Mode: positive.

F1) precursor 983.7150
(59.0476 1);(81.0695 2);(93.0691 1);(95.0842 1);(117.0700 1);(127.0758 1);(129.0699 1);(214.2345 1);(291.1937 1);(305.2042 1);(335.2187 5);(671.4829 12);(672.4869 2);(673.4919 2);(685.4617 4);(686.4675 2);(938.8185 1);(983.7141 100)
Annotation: Tentative composition C57H100NaO11+. Eluted at 682 s.
Annotated peaks: m/z 81.0695 C6H9+; m/z 93.0691 C7H9+; m/z 117.0700 C9H9+; m/z 127.0758 C7H11O2+; m/z 129.0699 C10H9+; m/z 335.2187 C18H32NaO4+; m/z 671.4829 C39H68NaO7+; m/z 673.4919 C37H69O10+; m/z 685.4617 C39H66NaO8+; m/z 983.7141 C57H100NaO11+ precursor

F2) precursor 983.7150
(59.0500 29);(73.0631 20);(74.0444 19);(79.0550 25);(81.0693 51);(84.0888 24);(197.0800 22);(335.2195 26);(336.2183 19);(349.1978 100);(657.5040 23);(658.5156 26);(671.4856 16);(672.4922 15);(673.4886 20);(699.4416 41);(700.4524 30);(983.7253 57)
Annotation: Fragments with one fitting formula: 81.0693 C6H9+, 79.0550 C6H7+, 59.0500 C3H7O+. Eluted at 739 s.

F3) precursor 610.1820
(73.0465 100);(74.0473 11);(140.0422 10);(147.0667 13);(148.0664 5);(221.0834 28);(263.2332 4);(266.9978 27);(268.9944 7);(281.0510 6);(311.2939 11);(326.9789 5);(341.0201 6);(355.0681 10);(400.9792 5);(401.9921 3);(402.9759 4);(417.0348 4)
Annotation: Reads as siloxane background ion. Estimated probability 0.95. Eluted at 697 s.

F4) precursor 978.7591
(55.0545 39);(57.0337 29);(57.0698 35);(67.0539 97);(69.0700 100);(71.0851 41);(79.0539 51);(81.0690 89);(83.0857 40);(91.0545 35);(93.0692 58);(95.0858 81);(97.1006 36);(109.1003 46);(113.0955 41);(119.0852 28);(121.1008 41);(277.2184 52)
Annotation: Tentative composition C57H104NO11+. Estimated probability 0.67. Eluted at 678 s.
Annotated peaks: m/z 55.0545 C4H7+; m/z 57.0337 C3H5O+; m/z 57.0698 C4H9+; m/z 67.0539 C5H7+; m/z 69.0700 C5H9+; m/z 71.0851 C5H11+; m/z 79.0539 C6H7+; m/z 81.0690 C6H9+; m/z 83.0857 C6H11+; m/z 91.0545 C7H7+; m/z 93.0692 C7H9+; m/z 95.0858 C7H11+; m/z 97.1006 C7H13+; m/z 109.1003 C8H13+; m/z 113.0955 C7H13O+; m/z 119.0852 C9H11+; m/z 121.1008 C9H13+

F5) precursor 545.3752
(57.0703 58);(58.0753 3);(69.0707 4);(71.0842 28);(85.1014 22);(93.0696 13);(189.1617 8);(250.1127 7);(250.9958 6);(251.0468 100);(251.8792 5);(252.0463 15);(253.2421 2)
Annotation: Fragments with one fitting formula: 93.0696 C7H9+, 85.1014 C6H13+, 57.0703 C4H9+. Eluted at 662 s.

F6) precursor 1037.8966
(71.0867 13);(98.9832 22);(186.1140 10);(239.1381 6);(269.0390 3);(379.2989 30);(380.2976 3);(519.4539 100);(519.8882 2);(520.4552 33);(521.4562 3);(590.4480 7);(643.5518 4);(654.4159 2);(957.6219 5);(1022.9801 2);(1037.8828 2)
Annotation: Ion C60H127O8P2+, likely [2M+H]+ of C30H63O4P; structure open. This ion alone may not settle the call. Estimated probability 0.79. Eluted at 710 s.
Annotated peaks: m/z 98.9832 H4O4P+

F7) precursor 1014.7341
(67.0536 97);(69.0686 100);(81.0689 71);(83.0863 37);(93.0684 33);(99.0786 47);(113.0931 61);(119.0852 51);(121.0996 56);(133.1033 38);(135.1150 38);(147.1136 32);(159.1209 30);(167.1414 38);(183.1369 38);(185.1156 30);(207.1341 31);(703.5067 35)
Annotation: Fragments with one fitting formula: 119.0852 C9H11+, 83.0863 C6H11+, 81.0689 C6H9+, 67.0536 C5H7+. Eluted at 668 s.

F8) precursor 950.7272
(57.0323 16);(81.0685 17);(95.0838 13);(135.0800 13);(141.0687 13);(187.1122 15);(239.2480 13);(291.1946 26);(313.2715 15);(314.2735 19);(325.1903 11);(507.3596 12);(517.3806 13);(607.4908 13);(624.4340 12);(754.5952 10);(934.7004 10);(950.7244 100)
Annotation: Not annotated. Eluted at 692 s.

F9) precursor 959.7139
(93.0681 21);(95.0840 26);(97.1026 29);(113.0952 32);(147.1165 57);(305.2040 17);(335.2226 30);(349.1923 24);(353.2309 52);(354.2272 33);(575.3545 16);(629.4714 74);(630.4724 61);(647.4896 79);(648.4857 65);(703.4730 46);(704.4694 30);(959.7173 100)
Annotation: Fragments with one fitting formula: 147.1165 C11H15+. Eluted at 707 s.

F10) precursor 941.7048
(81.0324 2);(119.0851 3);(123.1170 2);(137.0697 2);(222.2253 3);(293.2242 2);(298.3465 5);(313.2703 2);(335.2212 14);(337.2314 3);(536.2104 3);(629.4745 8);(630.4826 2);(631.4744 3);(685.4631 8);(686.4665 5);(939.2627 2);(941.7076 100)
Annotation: Ion C55H98NaO10+, likely [M+Na]+ of C55H98O10; structure open. Class: Glycerolipids. A better scan would help confirm this. Estimated probability 0.78. Eluted at 788 s.
Annotated peaks: m/z 119.0851 C9H11+; m/z 123.1170 C9H15+; m/z 335.2212 C20H31O4+; m/z 685.4631 C39H66NaO8+; m/z 941.7076 C55H98NaO10+ precursor

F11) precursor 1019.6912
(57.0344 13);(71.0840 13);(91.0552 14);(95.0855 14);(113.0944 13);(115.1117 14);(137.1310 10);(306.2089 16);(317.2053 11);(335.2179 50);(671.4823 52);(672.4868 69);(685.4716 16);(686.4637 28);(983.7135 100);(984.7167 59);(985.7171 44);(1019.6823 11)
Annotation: Neutral losses: HCl to 983.7135. Fragments with one fitting formula: 115.1117 C7H15O+, 95.0855 C7H11+, 57.0344 C3H5O+. Eluted at 669 s.

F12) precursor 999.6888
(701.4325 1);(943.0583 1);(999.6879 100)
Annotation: Tentative composition C60H96NaO10+. A better scan would help confirm this. Eluted at 681 s.

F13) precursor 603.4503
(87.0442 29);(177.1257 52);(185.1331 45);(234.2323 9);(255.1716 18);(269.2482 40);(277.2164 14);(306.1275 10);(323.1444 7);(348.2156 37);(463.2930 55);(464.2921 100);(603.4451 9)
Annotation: Ion formula C35H65NaO4P+; adduct and structure open. This ion alone may not settle the call. Eluted at 754 s.

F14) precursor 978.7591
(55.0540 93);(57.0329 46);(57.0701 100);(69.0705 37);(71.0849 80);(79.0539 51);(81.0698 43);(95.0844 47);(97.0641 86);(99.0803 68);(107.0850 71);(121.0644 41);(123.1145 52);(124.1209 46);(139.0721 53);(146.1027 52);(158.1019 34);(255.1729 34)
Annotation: Fragments with one fitting formula: 107.0850 C8H11+, 81.0698 C6H9+, 79.0539 C6H7+, 71.0849 C5H11+, 69.0705 C5H9+, 57.0701 C4H9+, 57.0329 C3H5O+, 55.0540 C4H7+. Eluted at 742 s.

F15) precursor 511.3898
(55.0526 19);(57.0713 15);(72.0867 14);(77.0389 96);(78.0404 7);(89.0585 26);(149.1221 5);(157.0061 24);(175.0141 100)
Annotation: Tentative composition C30H56O4P+. Eluted at 673 s.

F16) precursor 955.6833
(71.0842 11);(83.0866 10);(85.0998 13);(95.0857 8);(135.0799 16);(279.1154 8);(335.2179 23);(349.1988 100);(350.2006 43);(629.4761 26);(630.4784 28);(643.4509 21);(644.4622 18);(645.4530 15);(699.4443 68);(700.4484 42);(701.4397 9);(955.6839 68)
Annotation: Fragments with one fitting formula: 95.0857 C7H11+. Eluted at 684 s.

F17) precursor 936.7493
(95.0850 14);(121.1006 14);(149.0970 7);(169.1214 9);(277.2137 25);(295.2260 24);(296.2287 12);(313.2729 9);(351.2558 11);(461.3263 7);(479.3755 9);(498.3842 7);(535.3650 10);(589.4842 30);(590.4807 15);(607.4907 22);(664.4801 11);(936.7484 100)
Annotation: Tentative composition C55H102NO10+. Class: Glycerolipids. This ion alone may not settle the call. Estimated probability 0.88. Eluted at 781 s.
Annotated peaks: m/z 95.0850 C7H11+; m/z 121.1006 C9H13+; m/z 149.0970 C10H13O+; m/z 169.1214 C10H17O2+; m/z 295.2260 C18H31O3+; m/z 313.2729 C19H37O3+; m/z 351.2558 C24H33NO+•; m/z 461.3263 C28H45O5+; m/z 498.3842 C36H50O+•; m/z 535.3650 C31H51O7+; m/z 589.4842 C37H65O5+; m/z 590.4807 C36H64NO5+; m/z 607.4907 C37H67O6+; m/z 664.4801 C38H66NO8+; m/z 936.7484 C55H102NO10+ precursor

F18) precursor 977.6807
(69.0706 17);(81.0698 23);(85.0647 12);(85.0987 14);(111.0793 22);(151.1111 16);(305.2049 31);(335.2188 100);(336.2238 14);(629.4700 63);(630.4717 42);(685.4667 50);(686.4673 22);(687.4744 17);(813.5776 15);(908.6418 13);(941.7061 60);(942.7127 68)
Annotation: Neutral losses: HCl to 941.7061. Fragments with one fitting formula: 81.0698 C6H9+, 69.0706 C5H9+. Eluted at 772 s.

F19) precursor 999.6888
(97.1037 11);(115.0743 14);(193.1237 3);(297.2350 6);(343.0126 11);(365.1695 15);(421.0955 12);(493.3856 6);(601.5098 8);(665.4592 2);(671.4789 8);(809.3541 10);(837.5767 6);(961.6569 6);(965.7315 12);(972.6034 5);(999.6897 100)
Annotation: A weak lead: PI 44:1, C53H101O13P, [M+Na]+. Eluted at 742 s.

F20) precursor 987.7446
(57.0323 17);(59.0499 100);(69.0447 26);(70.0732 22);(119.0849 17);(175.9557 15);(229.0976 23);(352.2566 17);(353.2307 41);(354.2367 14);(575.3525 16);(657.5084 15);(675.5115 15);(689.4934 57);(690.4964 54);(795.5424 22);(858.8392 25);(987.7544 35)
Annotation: Fragments with one fitting formula: 119.0849 C9H11+, 69.0447 C3H5N2+, 59.0499 C3H7O+. Eluted at 783 s.

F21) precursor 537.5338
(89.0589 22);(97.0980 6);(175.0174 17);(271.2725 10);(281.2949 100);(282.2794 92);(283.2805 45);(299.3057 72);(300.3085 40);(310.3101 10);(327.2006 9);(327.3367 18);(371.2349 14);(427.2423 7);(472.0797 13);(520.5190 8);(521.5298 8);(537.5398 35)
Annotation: [M+H]+ of C34H68N2O2; a weak lead is N-[2-(hexadecanoylamino)ethyl]hexadecanamide, CCCCCCCCCCCCCCCC(=O)NCCNC(=O)CCCCCCCCCCCCCCC or something close to it. Class: Fatty Acyls. Estimated probability 0.64. Eluted at 761 s.
Structure candidates for C34H68N2O2 [M+H]+, most likely first: 0.64 N-[2-(hexadecanoylamino)ethyl]hexadecanamide, CCCCCCCCCCCCCCCC(=O)NCCNC(=O)CCCCCCCCCCCCCCC; 0.36 something else
Annotated peaks: m/z 281.2949 C18H37N2+; m/z 282.2794 C18H36NO+; m/z 299.3057 C18H39N2O+; m/z 310.3101 C20H40NO+; m/z 327.3367 C20H43N2O+; m/z 537.5398 C34H69N2O2+ precursor

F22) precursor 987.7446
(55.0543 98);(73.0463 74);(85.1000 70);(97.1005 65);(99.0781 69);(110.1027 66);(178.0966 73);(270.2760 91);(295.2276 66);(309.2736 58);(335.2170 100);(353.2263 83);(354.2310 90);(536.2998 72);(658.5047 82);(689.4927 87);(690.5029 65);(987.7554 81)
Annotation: Fragments with one fitting formula: 97.1005 C7H13+, 55.0543 C4H7+. Eluted at 731 s.

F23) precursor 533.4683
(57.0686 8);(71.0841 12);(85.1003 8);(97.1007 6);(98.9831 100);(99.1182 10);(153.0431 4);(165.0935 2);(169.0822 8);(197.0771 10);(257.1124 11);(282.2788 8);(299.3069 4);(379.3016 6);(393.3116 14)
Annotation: Tentative composition C31H66O4P+. Eluted at 747 s.

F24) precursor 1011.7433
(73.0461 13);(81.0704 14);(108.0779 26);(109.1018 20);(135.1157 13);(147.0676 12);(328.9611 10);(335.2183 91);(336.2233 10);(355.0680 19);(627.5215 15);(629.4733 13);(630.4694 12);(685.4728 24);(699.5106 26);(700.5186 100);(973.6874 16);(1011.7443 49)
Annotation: Fragments with one fitting formula: 109.1018 C8H13+, 81.0704 C6H9+. Eluted at 727 s.

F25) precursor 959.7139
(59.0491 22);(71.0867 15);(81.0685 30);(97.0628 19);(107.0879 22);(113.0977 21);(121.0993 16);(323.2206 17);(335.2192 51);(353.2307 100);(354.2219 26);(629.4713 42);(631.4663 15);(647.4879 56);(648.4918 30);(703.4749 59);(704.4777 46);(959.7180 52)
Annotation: Likely the lipid Hex2Cer 40:3;O2 (C52H95NO13, [M+NH4]+). Estimated probability 0.75. Eluted at 756 s.
Annotated peaks: m/z 59.0491 C3H7O+; m/z 323.2206 C19H31O4+; m/z 335.2192 C15H31N2O6+; m/z 353.2307 C20H33O5+; m/z 354.2219 C26H28N+; m/z 629.4713 C34H65N2O8+; m/z 703.4749 C36H67N2O11+; m/z 704.4777 C36H68N2O11+•; m/z 959.7180 C52H99N2O13+ precursor

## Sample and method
Sample origin: Tunicata
MS platform: 6545 Q-TOF LC/MS
Preparation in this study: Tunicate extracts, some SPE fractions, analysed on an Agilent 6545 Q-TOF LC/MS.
Method: Agilent 6545 Q-TOF LC/MS
Material: tunicate
Study: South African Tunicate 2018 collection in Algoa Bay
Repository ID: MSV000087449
